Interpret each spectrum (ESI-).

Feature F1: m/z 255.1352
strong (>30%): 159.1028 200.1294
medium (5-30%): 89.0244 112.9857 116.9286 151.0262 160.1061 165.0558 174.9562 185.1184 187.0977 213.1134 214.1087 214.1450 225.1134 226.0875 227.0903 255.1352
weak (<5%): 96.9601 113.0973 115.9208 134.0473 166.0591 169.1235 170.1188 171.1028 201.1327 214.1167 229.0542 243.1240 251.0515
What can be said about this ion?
By mass alone: 159.1028 C8H15O3-, 89.0244 C3H5O3-. Candidate ion formulas, none certain: C12H19N2O4- (58% of fragment height).

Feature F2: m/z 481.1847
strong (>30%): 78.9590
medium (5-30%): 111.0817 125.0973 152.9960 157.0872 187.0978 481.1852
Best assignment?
Candidate ion formulas, none certain: C20H34O11P- (100% of fragment height). Top candidate: [M-H]- of C20H35O11P. If C20H34O11P-: main product ions: 187.0978 C9H15O4-, 157.0872 C8H13O3-, 152.9960 C3H6O5P-, 125.0973 C8H13O-, 111.0817 C7H11O-, 78.9590 O3P-.

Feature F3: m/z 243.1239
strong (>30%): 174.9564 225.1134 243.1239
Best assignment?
Ion C12H19O5-, likely [M-H]- of C12H20O5; structure open.
Peak formulas, by exact mass: 225.1134 = C12H17O4- | 243.1239 = C12H19O5- (precursor)

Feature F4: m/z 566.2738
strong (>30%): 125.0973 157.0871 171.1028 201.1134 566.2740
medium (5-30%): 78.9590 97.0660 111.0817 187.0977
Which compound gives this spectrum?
Candidate ion formulas, none certain: C25H45NO11P- (100% of fragment height). Top candidate: [M-H]- of C25H46NO11P. If C25H45NO11P-: main product ions: 201.1134 C10H17O4-, 187.0977 C9H15O4-, 171.1028 C9H15O3-, 157.0871 C8H13O3-, 125.0973 C8H13O-, 111.0817 C7H11O-, 97.0660 C6H9O-, 78.9590 O3P-.

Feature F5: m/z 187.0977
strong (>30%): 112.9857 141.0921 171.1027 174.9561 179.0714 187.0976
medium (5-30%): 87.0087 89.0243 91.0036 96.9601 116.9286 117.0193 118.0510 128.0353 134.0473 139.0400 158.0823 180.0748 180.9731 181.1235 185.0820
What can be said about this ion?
Best ion formula, uncertain: C9H15O4-. May be an in-source fragment. Much of the strong signal is not assigned to this ion.

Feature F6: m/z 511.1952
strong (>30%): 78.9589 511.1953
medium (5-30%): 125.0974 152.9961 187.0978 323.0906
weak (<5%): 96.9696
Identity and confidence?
A weak lead: PA 18:2;O4, C21H37O12P, [M-H]-.
Peak formulas, by exact mass: 78.9589 = O3P- | 125.0974 = C8H13O- | 152.9961 = C3H6O5P- | 187.0978 = C9H15O4- | 323.0906 = C12H20O8P- | 511.1953 = C21H36O12P- (precursor)

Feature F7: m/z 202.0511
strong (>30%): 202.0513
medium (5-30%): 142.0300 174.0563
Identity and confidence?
The ion is C11H8NO3-.
Peak formulas, by exact mass: 174.0563 = C10H8NO2- | 202.0513 = C11H8NO3- (precursor)

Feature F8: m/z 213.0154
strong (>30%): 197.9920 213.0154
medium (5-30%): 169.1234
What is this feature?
Best ion formula, uncertain: C7H5N2O6-. Likely class: Phenols.
Candidates for C7H6N2O6 [M-H]-, with the chance of each: 2-Methoxy-4,6-dinitrophenol, COc1cc([N+](=O)[O-])cc([N+](=O)[O-])c1O (0.12) | 2-methoxy-3,4-dinitrophenol, COc1c(O)ccc([N+](=O)[O-])c1[N+](=O)[O-] (0.04) | 3,5-dinitroguaiacol, COc1c(O)cc([N+](=O)[O-])cc1[N+](=O)[O-] (0.03) | something else (0.81)

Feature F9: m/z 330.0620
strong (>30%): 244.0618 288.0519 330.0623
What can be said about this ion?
Ion C16H12NO7-, likely [M-H]- of C16H13NO7; structure open.
Peak formulas, by exact mass: 244.0618 = C13H10NO4- | 288.0519 = C14H10NO6- | 330.0623 = C16H12NO7- (precursor)

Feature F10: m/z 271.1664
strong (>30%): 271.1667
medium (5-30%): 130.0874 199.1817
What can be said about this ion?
Best ion formula, uncertain: C13H23N2O4-. Likely class: Carboxylic acids and derivatives.
Peak formulas, by exact mass: 130.0874 = C6H12NO2- | 199.1817 = C11H23N2O- | 271.1667 = C13H23N2O4- (precursor)

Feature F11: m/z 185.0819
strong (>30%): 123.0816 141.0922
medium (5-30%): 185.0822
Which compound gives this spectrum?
Ion C9H13O4-, likely [M-H]- of C9H14O4; structure open.
Peak formulas, by exact mass: 123.0816 = C8H11O- | 141.0922 = C8H13O2- | 185.0822 = C9H13O4- (precursor)

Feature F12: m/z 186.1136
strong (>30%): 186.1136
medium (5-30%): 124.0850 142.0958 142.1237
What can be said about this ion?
Ion C9H16NO3-, likely [M-H]- of C9H17NO3; structure open.

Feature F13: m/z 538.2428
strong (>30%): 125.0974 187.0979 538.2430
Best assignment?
A weak lead: PE 18:2;O3, C23H42NO11P, [M-H]-. This scan alone may not settle the call.
Peak formulas, by exact mass: 125.0974 = C8H13O- | 187.0979 = C9H15O4- | 538.2430 = C23H41NO11P- (precursor)

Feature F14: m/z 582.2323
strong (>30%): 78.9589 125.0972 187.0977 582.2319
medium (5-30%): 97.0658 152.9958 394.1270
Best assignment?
Candidate ion formulas, none certain: C24H41NO13P- (100% of fragment height). If C24H41NO13P-: main product ions: 394.1270 C15H25NO9P-, 187.0977 C9H15O4-, 152.9958 C3H6O5P-, 125.0972 C8H13O-, 97.0658 C6H9O-, 78.9589 O3P-.

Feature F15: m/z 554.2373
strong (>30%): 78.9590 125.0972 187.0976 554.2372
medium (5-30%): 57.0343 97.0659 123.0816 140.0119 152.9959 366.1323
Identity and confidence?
A weak lead: PE 18:2;O4, C23H42NO12P, [M-H]-.
Peak formulas, by exact mass: 57.0343 = C3H5O- | 78.9590 = O3P- | 97.0659 = C6H9O- | 123.0816 = C8H11O- | 125.0972 = C8H13O- | 140.0119 = C2H7NO4P- | 152.9959 = C3H6O5P- | 187.0976 = C9H15O4- | 366.1323 = C14H25NO8P- | 554.2372 = C23H41NO12P- (precursor)

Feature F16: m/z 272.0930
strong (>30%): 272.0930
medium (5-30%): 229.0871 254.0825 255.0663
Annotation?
Ion C15H14NO4-, likely [M-H]- of C15H15NO4; structure open.
Peak formulas, by exact mass: 229.0871 = C14H13O3- | 254.0825 = C15H12NO3- | 255.0663 = C15H11O4- | 272.0930 = C15H14NO4- (precursor)
